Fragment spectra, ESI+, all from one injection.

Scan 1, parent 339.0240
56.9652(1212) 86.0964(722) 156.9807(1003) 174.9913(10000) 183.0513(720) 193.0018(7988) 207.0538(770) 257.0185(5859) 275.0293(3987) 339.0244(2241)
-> By mass alone: 86.0964 C5H12N+. No formula scored well. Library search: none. Observed at 0.4 min.

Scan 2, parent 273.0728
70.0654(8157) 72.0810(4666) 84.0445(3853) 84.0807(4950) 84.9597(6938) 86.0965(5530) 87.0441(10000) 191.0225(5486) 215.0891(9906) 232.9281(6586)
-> By mass alone: 87.0441 C4H7O2+, 86.0965 C5H12N+, 84.0807 C5H10N+, 84.0445 C4H6NO+, 72.0810 C4H10N+, 70.0654 C4H8N+. Commonly read as 86.0965 (leucine or isoleucine immonium), 84.0807 (lysine or pipecolate immonium), 84.0445 (glutamate or glutamine fragment), though other structures fit. No formula scored well. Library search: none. Observed at 1.0 min.

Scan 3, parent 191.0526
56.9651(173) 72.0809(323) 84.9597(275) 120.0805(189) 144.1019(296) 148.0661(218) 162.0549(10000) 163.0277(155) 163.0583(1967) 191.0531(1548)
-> C10H8NO3+; most likely C10H7NO3 as [M+H]+. No structure assigned. The selected precursor is its M+1 isotope peak. Observed at 1.0 min.

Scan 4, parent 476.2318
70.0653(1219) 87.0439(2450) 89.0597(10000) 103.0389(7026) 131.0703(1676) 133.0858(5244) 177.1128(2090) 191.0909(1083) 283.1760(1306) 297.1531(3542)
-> By mass alone: 131.0703 C6H11O3+, 103.0389 C4H7O3+, 89.0597 C4H9O2+, 87.0439 C4H7O2+, 70.0653 C4H8N+. Commonly read as 89.0597 (polyethylene glycol unit), though other structures fit. Formula candidates: C18H38NO13+ 0.20. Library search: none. Observed at 1.1 min.

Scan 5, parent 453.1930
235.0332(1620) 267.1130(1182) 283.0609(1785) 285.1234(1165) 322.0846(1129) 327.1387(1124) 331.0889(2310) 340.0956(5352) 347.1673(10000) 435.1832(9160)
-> Best ion formula, uncertain: C24H26FN4O4+. Observed at 1.7 min.
Peaks: 322.0846 C17H11FN4O2+•; 340.0956 C17H13FN4O3+•; 347.1673 C21H20FN4+; 435.1832 C24H24FN4O3+

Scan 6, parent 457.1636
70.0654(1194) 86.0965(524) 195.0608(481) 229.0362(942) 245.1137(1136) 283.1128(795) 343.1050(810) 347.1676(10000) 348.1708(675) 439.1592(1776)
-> By mass alone: 86.0965 C5H12N+, 70.0654 C4H8N+. No formula scored well. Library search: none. Observed at 1.7 min.

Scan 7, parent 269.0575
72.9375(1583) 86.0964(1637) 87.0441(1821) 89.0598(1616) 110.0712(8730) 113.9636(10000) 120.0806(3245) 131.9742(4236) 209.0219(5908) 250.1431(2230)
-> By mass alone: 120.0806 C8H10N+, 89.0598 C4H9O2+, 87.0441 C4H7O2+. Commonly read as 120.0806 (phenylalanine immonium), 89.0598 (polyethylene glycol unit), though other structures fit. No formula scored well. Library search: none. Observed at 1.7 min.

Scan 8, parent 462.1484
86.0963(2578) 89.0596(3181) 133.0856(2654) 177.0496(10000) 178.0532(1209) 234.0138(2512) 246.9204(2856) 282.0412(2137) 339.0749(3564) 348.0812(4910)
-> By mass alone: 89.0596 C4H9O2+, 86.0963 C5H12N+. Commonly read as 89.0596 (polyethylene glycol unit), 86.0963 (leucine or isoleucine immonium), though other structures fit. No formula scored well. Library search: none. Observed at 1.7 min.

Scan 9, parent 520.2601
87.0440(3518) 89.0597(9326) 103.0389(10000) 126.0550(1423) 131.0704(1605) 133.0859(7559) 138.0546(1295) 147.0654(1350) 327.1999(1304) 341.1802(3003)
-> By mass alone: 131.0704 C6H11O3+, 126.0550 C6H8NO2+, 103.0389 C4H7O3+, 89.0597 C4H9O2+, 87.0440 C4H7O2+. Commonly read as 89.0597 (polyethylene glycol unit), though other structures fit. Formula candidates: C20H42NO14+ 0.44. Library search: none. Observed at 1.9 min.

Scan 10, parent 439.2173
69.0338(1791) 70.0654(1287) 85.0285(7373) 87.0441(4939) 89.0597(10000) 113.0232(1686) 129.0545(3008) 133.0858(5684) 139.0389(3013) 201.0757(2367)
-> By mass alone: 139.0389 C7H7O3+, 129.0545 C6H9O3+, 113.0232 C5H5O3+, 89.0597 C4H9O2+, 87.0441 C4H7O2+, 85.0285 C4H5O2+, 70.0654 C4H8N+, 69.0338 C4H5O+. Commonly read as 89.0597 (polyethylene glycol unit), though other structures fit. Formula candidates: C20H31N4O7+ 0.24. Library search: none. Observed at 2.2 min.

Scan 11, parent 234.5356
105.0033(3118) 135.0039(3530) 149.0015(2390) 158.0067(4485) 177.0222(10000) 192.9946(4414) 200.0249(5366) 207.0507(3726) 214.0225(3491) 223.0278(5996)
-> No formula scored well. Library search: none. Observed at 2.3 min.

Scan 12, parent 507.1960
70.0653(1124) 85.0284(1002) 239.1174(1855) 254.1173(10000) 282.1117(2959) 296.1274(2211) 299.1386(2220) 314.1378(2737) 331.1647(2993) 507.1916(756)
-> Precursor loses C6H8O6 to 331.1647. By mass alone: 85.0284 C4H5O2+, 70.0653 C4H8N+. Formula candidates: C24H31N2O10+ 0.21. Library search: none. Observed at 2.3 min.

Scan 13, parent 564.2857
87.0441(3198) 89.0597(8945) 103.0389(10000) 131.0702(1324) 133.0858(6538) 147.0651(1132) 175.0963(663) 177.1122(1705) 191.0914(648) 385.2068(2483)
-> By mass alone: 131.0702 C6H11O3+, 103.0389 C4H7O3+, 89.0597 C4H9O2+, 87.0441 C4H7O2+. Commonly read as 89.0597 (polyethylene glycol unit), though other structures fit. Formula candidates: C22H46NO15+ 0.47. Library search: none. Observed at 2.3 min.

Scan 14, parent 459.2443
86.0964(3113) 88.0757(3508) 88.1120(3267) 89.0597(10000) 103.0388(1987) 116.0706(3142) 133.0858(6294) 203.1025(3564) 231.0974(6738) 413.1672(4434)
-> Best ion formula, uncertain: C20H35N4O8+. Observed at 2.4 min.
Peaks: 86.0964 C5H12N+; 88.0757 C4H10NO+; 88.1120 C5H14N+; 89.0597 C4H9O2+; 103.0388 C4H7O3+; 116.0706 C5H10NO2+; 203.1025 C8H15N2O4+; 231.0974 C9H15N2O5+

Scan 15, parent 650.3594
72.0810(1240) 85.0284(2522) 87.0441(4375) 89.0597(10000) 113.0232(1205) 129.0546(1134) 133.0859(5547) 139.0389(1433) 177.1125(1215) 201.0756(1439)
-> By mass alone: 139.0389 C7H7O3+, 129.0546 C6H9O3+, 113.0232 C5H5O3+, 89.0597 C4H9O2+, 87.0441 C4H7O2+, 85.0284 C4H5O2+, 72.0810 C4H10N+. Commonly read as 89.0597 (polyethylene glycol unit), though other structures fit. Formula candidates: C27H56NO16+ 0.23. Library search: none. Observed at 2.8 min.

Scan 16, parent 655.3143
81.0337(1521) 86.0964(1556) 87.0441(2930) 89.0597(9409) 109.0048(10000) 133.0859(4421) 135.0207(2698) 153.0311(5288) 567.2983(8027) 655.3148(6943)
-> Best ion formula, uncertain: C37H43N4O7+. This spectrum alone may not be enough to confirm it. Observed at 2.8 min.
Peaks: 81.0337 C5H5O+; 86.0964 C5H12N+; 87.0441 C4H7O2+; 655.3148 C37H43N4O7+ (precursor)

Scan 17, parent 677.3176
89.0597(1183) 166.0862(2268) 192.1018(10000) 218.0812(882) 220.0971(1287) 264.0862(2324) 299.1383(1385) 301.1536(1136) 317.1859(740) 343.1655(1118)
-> By mass alone: 89.0597 C4H9O2+. No formula scored well. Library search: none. Observed at 4.2 min.

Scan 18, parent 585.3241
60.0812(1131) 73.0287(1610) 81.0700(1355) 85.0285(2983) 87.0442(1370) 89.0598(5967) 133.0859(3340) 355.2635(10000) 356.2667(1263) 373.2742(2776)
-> Best ion formula, uncertain: C30H49O11+. This ion alone may not settle the call. Observed at 4.5 min.
Peaks: 73.0287 C3H5O2+; 81.0700 C6H9+; 85.0285 C4H5O2+; 87.0442 C4H7O2+; 89.0598 C4H9O2+; 355.2635 C24H35O2+; 373.2742 C24H37O3+

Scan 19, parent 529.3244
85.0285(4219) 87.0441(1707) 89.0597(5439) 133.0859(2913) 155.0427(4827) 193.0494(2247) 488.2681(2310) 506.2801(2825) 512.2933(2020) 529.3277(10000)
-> By mass alone: 89.0597 C4H9O2+, 87.0441 C4H7O2+, 85.0285 C4H5O2+. Commonly read as 89.0597 (polyethylene glycol unit), though other structures fit. Formula candidates: C30H45N2O6+ 0.12. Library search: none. Observed at 4.7 min.

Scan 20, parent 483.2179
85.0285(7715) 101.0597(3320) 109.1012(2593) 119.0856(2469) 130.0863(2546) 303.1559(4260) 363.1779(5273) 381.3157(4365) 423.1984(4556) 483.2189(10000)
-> Precursor loses C2H4O2 to 423.1984, C6H12O6 to 303.1559. By mass alone: 130.0863 C6H12NO2+, 119.0856 C9H11+, 109.1012 C8H13+, 101.0597 C5H9O2+, 85.0285 C4H5O2+. No formula scored well. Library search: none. Observed at 5.0 min.

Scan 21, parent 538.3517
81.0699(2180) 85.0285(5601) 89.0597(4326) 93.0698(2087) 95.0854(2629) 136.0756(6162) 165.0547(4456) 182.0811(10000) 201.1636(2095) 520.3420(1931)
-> C33H48NO5+; most likely C33H47NO5 as [M+H]+. No structure assigned. Class: Steroids and steroid derivatives. Observed at 5.3 min.
Peaks: 81.0699 C6H9+; 85.0285 C4H5O2+; 93.0698 C7H9+; 95.0854 C7H11+; 136.0756 C8H10NO+; 165.0547 C9H9O3+; 182.0811 C9H12NO3+; 201.1636 C15H21+; 520.3420 C33H46NO4+

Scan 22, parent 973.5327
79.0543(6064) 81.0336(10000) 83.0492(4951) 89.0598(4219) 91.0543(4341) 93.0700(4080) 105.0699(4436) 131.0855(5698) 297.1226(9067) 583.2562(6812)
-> By mass alone: 131.0855 C10H11+, 105.0699 C8H9+, 93.0700 C7H9+, 91.0543 C7H7+, 89.0598 C4H9O2+, 83.0492 C5H7O+, 81.0336 C5H5O+, 79.0543 C6H7+. Commonly read as 91.0543 (benzyl or tropylium), 89.0598 (polyethylene glycol unit), though other structures fit. No formula scored well. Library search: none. Observed at 5.3 min.

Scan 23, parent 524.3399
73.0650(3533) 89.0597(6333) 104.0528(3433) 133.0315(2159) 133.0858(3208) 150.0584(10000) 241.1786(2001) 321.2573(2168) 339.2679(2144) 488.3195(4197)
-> Likely Met-CDCA, CSCCC(NC(=O)CCC(C)C1CCC2C3C(O)CC4CC(O)CCC4(C)C3CCC12C)C(=O)O or a close isomer (C29H49NO5S, [M+H]+). Class: Steroids and steroid derivatives. Observed at 5.5 min.
Peaks: 73.0650 C4H9O+; 104.0528 C4H10NS+; 133.0315 C5H9O2S+; 150.0584 C5H12NO2S+; 339.2679 C24H35O+; 488.3195 C29H46NO3S+

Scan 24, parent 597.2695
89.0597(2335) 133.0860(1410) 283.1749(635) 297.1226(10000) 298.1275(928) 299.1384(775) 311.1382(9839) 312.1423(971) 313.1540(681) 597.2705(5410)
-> Best ion formula, uncertain: C34H37N4O6+. Observed at 5.7 min.
Peaks: 297.1226 C17H17N2O3+; 299.1384 C17H19N2O3+; 311.1382 C18H19N2O3+; 313.1540 C18H21N2O3+; 597.2705 C34H37N4O6+ (precursor)

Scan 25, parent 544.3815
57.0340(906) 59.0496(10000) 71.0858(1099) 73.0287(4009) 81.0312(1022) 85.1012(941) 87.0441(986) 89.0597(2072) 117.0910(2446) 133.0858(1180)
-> By mass alone: 117.0910 C6H13O2+, 89.0597 C4H9O2+, 87.0441 C4H7O2+, 85.1012 C6H13+, 73.0287 C3H5O2+, 71.0858 C5H11+, 59.0496 C3H7O+, 57.0340 C3H5O+. Commonly read as 89.0597 (polyethylene glycol unit), though other structures fit. Formula candidates: C29H54NO8+ 0.12. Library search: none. Observed at 7.2 min.

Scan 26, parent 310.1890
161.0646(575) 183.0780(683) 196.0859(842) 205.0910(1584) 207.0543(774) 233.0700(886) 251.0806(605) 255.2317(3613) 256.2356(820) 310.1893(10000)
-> No formula scored well. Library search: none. Observed at 7.3 min.

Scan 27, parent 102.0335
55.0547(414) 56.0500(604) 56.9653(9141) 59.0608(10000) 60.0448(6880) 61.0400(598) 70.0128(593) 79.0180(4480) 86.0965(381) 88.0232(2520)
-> No formula scored well. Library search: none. Observed at 8.6 min.

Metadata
Source: Homo sapiens
Mass spectrometer: Q Exactive
Study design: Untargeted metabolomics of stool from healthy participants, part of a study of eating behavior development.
Method: C18 RP-UHPLC, Q Exactive, positive mode
Material: stool
Clinical group: healthy
Extract: ethanol-water (9:1)
Title: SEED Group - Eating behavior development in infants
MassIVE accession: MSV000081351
